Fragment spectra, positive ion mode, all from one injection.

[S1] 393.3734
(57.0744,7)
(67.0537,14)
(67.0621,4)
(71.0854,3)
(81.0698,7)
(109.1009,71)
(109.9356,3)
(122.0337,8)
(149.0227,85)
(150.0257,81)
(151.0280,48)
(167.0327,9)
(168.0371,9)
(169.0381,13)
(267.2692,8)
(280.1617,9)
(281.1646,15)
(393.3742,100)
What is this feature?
Composition C26H49O2+; not identified further. Another ion of the same compound would help confirm this. Eluted at 276 s.

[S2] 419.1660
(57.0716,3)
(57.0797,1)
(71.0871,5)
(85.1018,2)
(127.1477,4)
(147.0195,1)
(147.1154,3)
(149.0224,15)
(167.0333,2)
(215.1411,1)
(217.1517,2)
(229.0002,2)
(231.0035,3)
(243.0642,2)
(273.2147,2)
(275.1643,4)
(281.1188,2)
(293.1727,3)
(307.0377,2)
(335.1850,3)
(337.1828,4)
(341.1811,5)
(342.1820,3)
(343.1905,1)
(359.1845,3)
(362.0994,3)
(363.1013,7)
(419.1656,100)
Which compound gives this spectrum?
Precursor loses C4H8 to 363.1013. Small ions: 127.1477 C9H19+, 85.1018 C6H13+. Ranked ion formulas (unconfirmed): C21H27N2O5S+ 0.13. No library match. Eluted at 277 s.

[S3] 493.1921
(102.1290,2)
(115.0531,2) [C9H7+]
(131.0835,2)
(141.0685,2)
(142.0843,1)
(147.0229,1)
(159.0807,5) [C11H11O+]
(183.0189,2) [C8H8O3P+]
(187.0286,1)
(205.0402,4)
(223.0512,26)
(241.0607,5)
(250.1737,1)
(270.2433,1)
(279.1136,7)
(287.0251,3) [C11H13O5P2+]
(305.0340,2) [C11H15O6P2+]
(335.1764,5)
(364.1771,5)
(381.0661,1) [C17H19O6P2+]
(419.1218,4)
(433.1554,9)
(433.2551,2)
(433.4108,1)
(437.1267,2) [C21H27O6P2+ (C4H8 lost)]
(461.3622,3)
(476.3109,7)
(493.1897,100) [C25H35O6P2+ (precursor)]
Identity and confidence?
Tentatively CC(C)(C)c1ccccc1OP1OCC2(CO1)COP(Oc1ccccc1C(C)(C)C)OC2 (C25H34O6P2, [M+H]+). Eluted at 277 s.
Candidates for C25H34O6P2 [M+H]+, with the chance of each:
CC(C)(C)c1ccccc1OP1OCC2(CO1)COP(Oc1ccccc1C(C)(C)C)OC2: 0.67
none of these: 0.33

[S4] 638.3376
(223.0509,4)
(279.1141,4)
(335.1770,5)
(453.1237,6) [C21H27O7P2+]
(509.1864,24) [C25H35O7P2+]
(565.2491,17) [C29H43O7P2+ (C4H11N lost)]
(621.3122,100) [C33H51O7P2+ (NH3 lost)]
(638.3386,13) [C33H54NO7P2+ (precursor)]
What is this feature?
Tentative composition C33H54NO7P2+. Eluted at 277 s.
Candidates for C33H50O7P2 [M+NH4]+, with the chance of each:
CC(C)(C)c1ccc(OP2OCC3(CO2)COP(=O)(Oc2ccc(C(C)(C)C)cc2C(C)(C)C)OC3)c(C(C)(C)C)c1: 0.39
none of these: 0.61

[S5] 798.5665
(184.0728,32) [C5H15NO4P+]
(780.5557,100) [C44H79NO8P+ (H2O lost)]
(798.5651,72) [C44H81NO9P+ (precursor)]
What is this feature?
A weak lead: PC 36:4;O, C44H80NO9P, [M+H]+. Eluted at 278 s.

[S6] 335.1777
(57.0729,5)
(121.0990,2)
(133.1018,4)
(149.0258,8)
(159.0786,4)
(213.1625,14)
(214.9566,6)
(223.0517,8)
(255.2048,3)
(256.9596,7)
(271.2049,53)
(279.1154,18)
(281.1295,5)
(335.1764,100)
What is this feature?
Precursor loses C4H8 to 279.1154. Small ions: 133.1018 C10H13+. Formula: undetermined. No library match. Eluted at 279 s.

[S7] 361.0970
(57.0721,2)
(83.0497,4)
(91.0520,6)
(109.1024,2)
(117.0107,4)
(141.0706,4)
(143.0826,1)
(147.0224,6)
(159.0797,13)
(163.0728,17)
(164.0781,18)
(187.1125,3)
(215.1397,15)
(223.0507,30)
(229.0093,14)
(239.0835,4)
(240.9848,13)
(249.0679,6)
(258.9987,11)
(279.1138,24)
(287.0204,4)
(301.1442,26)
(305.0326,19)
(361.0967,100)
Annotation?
Precursor loses C4H8 to 305.0326. Small ions: 141.0706 C11H9+, 109.1024 C8H13+. Formula: undetermined. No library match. Eluted at 279 s.

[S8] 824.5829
(184.0725,31) [C5H15NO4P+]
(806.5701,100) [C46H81NO8P+ (H2O lost)]
(824.5806,78) [C46H83NO9P+ (precursor)]
Which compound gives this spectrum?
A weak lead: PC O-38:6;O2, C46H82NO9P, [M+H]+. Eluted at 281 s.

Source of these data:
Run type: pooled QC
Dataset: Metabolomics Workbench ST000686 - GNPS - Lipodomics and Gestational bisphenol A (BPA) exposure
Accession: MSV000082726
